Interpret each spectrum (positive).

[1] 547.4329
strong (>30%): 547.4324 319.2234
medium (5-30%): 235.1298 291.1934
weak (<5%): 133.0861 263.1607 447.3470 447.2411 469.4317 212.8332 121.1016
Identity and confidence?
Small ions: 133.0861 C6H13O3+. tR 8.3 min.

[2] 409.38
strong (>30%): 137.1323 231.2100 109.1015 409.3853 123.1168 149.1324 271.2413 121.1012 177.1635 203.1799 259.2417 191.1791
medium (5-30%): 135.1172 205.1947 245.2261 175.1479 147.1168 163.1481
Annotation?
Small ions: 163.1481 C12H19+, 149.1324 C11H17+, 147.1168 C11H15+, 137.1323 C10H17+, 135.1172 C10H15+, 123.1168 C9H15+, 109.1015 C8H13+. tR 8.7 min.

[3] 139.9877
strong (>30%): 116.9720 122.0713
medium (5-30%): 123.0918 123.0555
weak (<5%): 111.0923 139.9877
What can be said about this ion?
Unknown. tR 9.6 min.

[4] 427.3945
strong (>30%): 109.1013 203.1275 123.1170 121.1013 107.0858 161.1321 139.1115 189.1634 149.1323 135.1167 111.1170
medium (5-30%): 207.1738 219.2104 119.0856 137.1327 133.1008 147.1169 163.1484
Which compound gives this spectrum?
Small ions: 163.1484 C12H19+, 161.1321 C12H17+, 149.1323 C11H17+, 147.1169 C11H15+, 139.1115 C9H15O+, 137.1327 C10H17+, 135.1167 C10H15+, 133.1008 C10H13+, 123.1170 C9H15+, 119.0856 C9H11+, 111.1170 C8H15+, 109.1013 C8H13+, 107.0858 C8H11+. tR 8.3 min.

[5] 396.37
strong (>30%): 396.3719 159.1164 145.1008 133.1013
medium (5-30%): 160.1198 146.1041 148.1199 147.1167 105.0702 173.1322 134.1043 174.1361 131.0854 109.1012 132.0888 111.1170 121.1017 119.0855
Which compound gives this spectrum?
Ion formula probably C29H47+. What was isolated is the M+1 isotope of that ion. tR 8.5 min.

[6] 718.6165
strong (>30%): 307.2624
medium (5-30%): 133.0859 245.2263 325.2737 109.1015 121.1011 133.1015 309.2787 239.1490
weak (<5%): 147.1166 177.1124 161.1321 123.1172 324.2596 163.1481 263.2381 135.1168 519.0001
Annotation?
Small ions: 133.1015 C10H13+, 133.0859 C6H13O3+, 109.1015 C8H13+. Possible markers: 133.0859 (polyethylene glycol unit). tR 8.5 min.

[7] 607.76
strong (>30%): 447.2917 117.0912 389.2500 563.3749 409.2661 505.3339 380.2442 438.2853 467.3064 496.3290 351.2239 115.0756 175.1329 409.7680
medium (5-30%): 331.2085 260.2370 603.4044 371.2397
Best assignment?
Small ions: 117.0912 C6H13O2+, 115.0756 C6H11O2+. tR 8.3 min.

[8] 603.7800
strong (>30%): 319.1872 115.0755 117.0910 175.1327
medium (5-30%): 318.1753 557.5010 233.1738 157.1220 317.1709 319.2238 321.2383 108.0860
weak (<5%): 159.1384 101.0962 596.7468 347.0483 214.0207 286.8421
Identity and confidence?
Small ions: 157.1220 C9H17O2+, 117.0910 C6H13O2+, 115.0755 C6H11O2+. tR 8.3 min.

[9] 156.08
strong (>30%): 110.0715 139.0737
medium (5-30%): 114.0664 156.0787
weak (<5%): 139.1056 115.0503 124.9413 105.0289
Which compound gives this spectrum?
No confident match or formula. tR 9.3 min.

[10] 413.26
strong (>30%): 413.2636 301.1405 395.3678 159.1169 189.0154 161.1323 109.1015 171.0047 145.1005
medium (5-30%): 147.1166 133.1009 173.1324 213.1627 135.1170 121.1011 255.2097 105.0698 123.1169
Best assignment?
Small ions: 173.1324 C13H17+, 161.1323 C12H17+, 159.1169 C12H15+, 147.1166 C11H15+, 145.1005 C11H13+, 135.1170 C10H15+, 133.1009 C10H13+, 123.1169 C9H15+, 109.1015 C8H13+, 105.0698 C8H9+. tR 8.4 min.

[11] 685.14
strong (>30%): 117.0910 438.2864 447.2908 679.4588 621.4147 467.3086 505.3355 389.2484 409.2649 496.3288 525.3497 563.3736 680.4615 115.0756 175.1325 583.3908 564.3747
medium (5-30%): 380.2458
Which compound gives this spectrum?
Small ions: 117.0910 C6H13O2+, 115.0756 C6H11O2+. tR 8.8 min.

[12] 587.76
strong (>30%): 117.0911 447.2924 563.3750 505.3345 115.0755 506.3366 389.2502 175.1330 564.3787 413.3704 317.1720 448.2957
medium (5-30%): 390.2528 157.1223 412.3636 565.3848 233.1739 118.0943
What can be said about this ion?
Small ions: 157.1223 C9H17O2+, 117.0911 C6H13O2+, 115.0755 C6H11O2+. tR 8.2 min.

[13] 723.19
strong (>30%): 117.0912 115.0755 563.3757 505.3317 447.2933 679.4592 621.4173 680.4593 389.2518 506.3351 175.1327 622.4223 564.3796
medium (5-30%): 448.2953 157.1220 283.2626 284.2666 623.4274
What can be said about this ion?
Small ions: 157.1220 C9H17O2+, 117.0912 C6H13O2+, 115.0755 C6H11O2+. tR 9.2 min.

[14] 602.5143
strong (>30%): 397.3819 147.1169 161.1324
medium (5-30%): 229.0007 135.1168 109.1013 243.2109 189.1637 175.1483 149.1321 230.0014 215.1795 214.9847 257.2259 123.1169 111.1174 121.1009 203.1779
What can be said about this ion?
Small ions: 161.1324 C12H17+, 149.1321 C11H17+, 147.1169 C11H15+, 135.1168 C10H15+, 123.1169 C9H15+, 109.1013 C8H13+. tR 9.2 min.

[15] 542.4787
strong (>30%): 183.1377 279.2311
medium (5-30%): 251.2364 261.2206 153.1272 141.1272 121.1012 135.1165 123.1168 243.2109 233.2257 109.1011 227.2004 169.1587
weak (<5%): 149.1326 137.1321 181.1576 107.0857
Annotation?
Small ions: 169.1587 C11H21O+, 153.1272 C10H17O+, 141.1272 C9H17O+, 135.1165 C10H15+, 123.1168 C9H15+, 109.1011 C8H13+. tR 8.3 min.

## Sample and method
The study covers: Homo sapiens, Felis catus
Mass spectrometer: qExactive
Study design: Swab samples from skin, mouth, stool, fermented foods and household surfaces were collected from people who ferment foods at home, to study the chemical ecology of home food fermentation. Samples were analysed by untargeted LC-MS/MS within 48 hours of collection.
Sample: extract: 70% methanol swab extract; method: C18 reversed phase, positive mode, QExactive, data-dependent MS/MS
Dataset: Fermentation Festival Samples GNPS
MassIVE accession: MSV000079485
